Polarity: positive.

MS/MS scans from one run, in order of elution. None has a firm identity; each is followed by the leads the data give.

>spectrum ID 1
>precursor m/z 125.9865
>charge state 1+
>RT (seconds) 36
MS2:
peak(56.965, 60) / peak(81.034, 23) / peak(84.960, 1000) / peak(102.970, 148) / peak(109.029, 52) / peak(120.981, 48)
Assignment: Reads as calcium adduct ion (CaC3H4NO2+). Estimated probability 0.65.

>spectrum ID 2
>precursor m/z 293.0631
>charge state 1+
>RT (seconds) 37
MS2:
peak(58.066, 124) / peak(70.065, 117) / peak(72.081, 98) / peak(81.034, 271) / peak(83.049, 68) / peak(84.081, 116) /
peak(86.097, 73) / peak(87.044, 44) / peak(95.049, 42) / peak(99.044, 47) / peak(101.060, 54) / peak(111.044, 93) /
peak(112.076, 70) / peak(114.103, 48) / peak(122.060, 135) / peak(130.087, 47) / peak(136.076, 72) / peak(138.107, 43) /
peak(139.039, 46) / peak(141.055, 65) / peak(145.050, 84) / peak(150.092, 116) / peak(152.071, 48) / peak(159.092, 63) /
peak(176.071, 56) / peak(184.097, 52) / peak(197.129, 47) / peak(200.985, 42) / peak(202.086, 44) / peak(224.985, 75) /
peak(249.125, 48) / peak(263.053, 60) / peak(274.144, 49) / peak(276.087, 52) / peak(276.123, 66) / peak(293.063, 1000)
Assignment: Mass differences fit CH2O to 263.053. By mass alone: 145.050 C6H9O4+, 122.060 C7H8NO+, 111.044 C6H7O2+, 84.081 C5H10N+, 81.034 C5H5O+, 72.081 C4H10N+, 70.065 C4H8N+, 58.066 C3H8N+. Often a marker: 84.081 (lysine or pipecolate immonium), 70.065 (proline immonium); isomers are possible. No formula scored well. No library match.

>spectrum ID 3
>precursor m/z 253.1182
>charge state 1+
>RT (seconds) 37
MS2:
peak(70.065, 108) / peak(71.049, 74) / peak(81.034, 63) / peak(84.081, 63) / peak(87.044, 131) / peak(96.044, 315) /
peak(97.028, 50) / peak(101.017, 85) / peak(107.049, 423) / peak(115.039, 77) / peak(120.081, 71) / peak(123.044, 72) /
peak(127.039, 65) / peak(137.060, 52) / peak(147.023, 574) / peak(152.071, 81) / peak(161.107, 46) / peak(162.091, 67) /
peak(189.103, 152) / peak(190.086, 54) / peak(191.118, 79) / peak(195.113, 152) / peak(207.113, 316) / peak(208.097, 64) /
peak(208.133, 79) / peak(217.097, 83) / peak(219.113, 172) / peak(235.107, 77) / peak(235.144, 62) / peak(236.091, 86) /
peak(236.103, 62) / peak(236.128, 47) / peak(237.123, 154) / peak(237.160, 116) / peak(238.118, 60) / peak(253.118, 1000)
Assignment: Mass differences fit NH3 to 236.091, 2 H2O to 217.097, CH2O2 to 207.113, CH2O2 + H2O to 189.103. Ion C12H17N2O4+, likely [M+H]+ of C12H16N2O4; structure open. Estimated probability 0.80.

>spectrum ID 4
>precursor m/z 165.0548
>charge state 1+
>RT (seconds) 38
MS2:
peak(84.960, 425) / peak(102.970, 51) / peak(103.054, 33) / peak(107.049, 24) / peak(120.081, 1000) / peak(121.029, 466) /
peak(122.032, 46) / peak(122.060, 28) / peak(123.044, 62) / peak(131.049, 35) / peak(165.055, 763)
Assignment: By mass alone: 123.044 C7H7O2+. No formula scored well. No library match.

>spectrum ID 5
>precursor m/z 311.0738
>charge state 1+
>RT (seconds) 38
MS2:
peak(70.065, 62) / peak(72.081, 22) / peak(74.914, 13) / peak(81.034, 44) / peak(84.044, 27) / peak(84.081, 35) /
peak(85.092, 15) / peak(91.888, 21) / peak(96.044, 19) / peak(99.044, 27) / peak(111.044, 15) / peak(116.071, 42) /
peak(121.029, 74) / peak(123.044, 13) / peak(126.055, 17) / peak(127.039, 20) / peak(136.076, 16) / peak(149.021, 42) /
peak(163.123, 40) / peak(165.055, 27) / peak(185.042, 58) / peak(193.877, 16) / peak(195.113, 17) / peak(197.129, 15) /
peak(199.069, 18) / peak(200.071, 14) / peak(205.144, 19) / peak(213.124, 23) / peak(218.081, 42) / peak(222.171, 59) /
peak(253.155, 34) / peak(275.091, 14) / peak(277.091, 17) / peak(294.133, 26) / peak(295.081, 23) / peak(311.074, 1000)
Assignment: Mass differences fit C6H10O5 to 149.021. By mass alone: 127.039 C6H7O3+, 116.071 C5H10NO2+, 99.044 C5H7O2+, 84.081 C5H10N+, 84.044 C4H6NO+, 81.034 C5H5O+, 72.081 C4H10N+, 70.065 C4H8N+. Often a marker: 84.081 (lysine or pipecolate immonium), 84.044 (glutamate or glutamine fragment), 70.065 (proline immonium); isomers are possible. No formula scored well. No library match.

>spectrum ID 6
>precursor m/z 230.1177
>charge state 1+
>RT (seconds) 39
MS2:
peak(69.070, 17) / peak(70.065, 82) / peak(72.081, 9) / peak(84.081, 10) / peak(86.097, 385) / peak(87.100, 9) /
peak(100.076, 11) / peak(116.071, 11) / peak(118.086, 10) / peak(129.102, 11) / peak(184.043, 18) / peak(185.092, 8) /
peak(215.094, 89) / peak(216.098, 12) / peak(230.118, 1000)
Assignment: Ion C14H16NO2+, likely [M+H]+ of C14H15NO2; structure open.

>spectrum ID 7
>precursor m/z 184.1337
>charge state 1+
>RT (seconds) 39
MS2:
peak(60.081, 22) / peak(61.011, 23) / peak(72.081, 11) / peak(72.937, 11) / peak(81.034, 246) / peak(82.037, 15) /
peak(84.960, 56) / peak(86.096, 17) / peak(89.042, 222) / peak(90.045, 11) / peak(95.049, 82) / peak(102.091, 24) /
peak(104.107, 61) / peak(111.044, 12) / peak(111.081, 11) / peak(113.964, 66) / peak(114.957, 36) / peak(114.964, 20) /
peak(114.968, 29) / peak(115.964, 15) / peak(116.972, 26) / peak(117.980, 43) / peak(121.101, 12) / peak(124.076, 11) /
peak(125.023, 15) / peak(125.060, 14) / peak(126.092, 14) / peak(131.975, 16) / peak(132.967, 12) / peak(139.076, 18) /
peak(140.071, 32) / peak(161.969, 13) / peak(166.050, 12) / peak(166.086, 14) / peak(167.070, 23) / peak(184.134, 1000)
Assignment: Ion formula probably C10H18NO2+. May be an in-source fragment.

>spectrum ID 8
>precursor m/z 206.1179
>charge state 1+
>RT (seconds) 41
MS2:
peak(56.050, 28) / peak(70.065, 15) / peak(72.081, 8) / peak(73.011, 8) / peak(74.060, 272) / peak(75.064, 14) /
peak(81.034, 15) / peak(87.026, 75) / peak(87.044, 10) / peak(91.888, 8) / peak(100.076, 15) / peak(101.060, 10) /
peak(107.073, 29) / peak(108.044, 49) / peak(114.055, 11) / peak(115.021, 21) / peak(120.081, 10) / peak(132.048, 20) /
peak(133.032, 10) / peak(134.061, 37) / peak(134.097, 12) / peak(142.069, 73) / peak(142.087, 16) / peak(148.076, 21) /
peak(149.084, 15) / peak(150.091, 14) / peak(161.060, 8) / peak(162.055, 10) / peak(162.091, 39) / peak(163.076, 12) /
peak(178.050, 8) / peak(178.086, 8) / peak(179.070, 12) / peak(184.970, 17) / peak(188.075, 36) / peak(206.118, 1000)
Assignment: Ion formula probably C12H16NO2+. Estimated probability 0.53.

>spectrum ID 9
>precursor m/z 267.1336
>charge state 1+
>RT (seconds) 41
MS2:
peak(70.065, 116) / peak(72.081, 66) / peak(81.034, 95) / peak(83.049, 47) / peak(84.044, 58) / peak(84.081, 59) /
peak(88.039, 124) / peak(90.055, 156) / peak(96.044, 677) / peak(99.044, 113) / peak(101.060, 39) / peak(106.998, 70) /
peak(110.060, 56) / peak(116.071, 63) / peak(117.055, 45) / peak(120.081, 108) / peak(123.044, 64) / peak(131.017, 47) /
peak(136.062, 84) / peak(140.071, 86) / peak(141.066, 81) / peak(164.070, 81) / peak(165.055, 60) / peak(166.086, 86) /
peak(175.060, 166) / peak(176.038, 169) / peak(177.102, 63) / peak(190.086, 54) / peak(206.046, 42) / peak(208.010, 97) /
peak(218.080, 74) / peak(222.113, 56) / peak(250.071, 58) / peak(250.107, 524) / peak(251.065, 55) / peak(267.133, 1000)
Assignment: Mass differences fit NH3 to 250.107. Ion C13H19N2O4+, likely [M+H]+ of C13H18N2O4; structure open. Estimated probability 0.72.
Candidates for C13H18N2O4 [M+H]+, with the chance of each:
2-(4-aminobutanoylamino)-3-(4-hydroxyphenyl)propanoic acid, NCCCC(=O)NC(Cc1ccc(O)cc1)C(=O)O 0.26
H-Thr-Phe-OH, CC(O)C(N)C(=O)NC(Cc1ccccc1)C(=O)O 0.07
none of these 0.67

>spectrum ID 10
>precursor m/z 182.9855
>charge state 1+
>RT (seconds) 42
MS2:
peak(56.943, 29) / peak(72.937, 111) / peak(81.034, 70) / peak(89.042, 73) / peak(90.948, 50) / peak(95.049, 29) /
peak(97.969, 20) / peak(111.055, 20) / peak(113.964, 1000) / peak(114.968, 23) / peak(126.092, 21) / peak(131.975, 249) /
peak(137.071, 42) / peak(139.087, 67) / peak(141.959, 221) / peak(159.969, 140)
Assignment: Reads as inorganic or metal-containing ion. Estimated probability 0.80.

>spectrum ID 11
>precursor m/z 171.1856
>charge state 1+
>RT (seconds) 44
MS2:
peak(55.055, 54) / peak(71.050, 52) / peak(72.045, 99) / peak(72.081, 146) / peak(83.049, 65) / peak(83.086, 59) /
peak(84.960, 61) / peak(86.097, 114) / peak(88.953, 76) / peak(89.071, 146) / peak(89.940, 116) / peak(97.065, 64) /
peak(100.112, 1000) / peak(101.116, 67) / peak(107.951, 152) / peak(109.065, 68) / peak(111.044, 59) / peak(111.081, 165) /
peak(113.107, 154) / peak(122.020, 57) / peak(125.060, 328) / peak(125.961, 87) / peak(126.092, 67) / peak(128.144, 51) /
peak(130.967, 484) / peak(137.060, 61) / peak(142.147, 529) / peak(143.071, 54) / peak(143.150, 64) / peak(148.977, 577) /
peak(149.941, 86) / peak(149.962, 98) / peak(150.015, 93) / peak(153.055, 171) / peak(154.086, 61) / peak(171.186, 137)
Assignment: Ion C10H23N2+, likely [M+H]+ of C10H22N2; structure open.

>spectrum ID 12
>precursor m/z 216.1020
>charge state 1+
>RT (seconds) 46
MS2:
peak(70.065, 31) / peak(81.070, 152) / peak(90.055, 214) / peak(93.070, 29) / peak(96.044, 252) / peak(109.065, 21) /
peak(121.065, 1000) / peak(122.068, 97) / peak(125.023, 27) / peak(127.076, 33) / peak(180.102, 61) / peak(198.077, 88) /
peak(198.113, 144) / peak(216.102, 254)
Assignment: Ion formula probably C13H14NO2+. Estimated probability 0.88.

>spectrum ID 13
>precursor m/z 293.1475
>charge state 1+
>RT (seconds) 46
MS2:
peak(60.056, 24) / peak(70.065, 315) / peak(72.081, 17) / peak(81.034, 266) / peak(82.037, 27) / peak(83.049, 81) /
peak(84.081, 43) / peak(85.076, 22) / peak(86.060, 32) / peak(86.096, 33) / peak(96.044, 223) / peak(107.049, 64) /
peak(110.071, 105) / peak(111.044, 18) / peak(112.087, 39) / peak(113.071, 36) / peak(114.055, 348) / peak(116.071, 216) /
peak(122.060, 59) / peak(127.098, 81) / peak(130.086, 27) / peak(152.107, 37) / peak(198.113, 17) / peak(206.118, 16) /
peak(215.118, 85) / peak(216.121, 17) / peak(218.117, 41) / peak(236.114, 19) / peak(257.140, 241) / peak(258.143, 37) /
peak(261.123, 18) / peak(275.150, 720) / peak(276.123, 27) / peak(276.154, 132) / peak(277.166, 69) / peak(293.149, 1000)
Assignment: Ion formula probably C13H22N2NaO4+. This ion alone may not settle the call. Estimated probability 0.70.

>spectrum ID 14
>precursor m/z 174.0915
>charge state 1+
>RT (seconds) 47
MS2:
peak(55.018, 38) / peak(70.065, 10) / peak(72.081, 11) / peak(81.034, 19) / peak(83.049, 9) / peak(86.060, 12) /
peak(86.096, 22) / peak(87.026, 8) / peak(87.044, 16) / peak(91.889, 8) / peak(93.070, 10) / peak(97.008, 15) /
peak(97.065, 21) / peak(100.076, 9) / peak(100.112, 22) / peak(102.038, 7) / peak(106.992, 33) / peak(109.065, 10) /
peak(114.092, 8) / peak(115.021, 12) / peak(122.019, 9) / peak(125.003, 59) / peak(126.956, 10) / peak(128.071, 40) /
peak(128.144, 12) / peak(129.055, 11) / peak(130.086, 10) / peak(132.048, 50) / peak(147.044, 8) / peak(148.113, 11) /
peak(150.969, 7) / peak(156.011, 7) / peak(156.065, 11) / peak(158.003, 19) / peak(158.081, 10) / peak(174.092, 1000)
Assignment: Ion formula probably C11H12NO+. This scan alone may not settle the call.

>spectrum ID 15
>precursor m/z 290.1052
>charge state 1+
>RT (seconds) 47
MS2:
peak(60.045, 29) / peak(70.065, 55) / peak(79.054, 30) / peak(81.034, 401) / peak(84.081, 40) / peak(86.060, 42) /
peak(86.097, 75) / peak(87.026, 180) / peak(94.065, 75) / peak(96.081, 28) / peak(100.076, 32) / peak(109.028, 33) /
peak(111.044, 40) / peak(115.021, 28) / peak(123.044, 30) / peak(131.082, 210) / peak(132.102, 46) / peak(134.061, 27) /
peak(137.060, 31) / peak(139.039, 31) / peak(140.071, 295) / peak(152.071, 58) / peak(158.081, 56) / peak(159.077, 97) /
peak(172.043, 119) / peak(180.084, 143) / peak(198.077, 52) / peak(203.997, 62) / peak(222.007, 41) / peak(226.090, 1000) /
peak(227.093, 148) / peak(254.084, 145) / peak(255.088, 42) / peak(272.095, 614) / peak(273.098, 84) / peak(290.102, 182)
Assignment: Mass differences fit H2O to 272.095, 2 H2O to 254.084, CH2O2 + H2O to 226.090, C8H13NO5 to 87.026. Ion C12H20NO5S+, likely [M+H]+ of C12H19NO5S; structure open. Class: Carboxylic acids and derivatives. Estimated probability 0.87.

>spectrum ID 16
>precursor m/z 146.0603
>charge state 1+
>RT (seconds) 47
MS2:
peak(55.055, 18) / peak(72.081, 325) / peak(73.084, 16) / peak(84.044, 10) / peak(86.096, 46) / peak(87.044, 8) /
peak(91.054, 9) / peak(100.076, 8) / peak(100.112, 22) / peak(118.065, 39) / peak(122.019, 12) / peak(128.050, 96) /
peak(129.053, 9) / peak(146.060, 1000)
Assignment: Mass differences fit H2O to 128.050, CO to 118.065. Ion formula probably C9H8NO+.
